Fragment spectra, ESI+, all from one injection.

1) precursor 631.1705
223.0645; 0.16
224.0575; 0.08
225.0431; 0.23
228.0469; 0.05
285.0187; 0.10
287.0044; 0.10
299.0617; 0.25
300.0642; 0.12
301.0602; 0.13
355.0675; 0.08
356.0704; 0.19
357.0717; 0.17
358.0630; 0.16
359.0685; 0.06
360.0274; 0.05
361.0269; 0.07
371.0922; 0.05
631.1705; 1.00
Likely siloxane background ion. This scan alone may not settle the call. Confidence 0.93. It comes off at 9.1 min.

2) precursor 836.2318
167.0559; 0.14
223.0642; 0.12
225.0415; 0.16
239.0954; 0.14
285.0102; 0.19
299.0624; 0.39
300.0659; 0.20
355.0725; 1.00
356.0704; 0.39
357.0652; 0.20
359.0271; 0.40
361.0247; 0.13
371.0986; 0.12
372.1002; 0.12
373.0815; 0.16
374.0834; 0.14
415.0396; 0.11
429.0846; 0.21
Likely siloxane background ion. Confidence 0.95. It comes off at 9.2 min.

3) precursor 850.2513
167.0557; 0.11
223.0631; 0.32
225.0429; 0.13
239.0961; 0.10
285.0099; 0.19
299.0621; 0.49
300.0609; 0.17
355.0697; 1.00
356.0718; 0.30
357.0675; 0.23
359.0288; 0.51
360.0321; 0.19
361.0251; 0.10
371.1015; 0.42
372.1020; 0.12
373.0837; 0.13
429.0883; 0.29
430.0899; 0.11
Likely siloxane background ion. Confidence 0.95. It comes off at 9.2 min.

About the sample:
Acquired on: maXis
Run type: blank
Method: positive ESI, C18, maXis qTOF
Data set: BileAcid - AnimalExtracts 88 positive
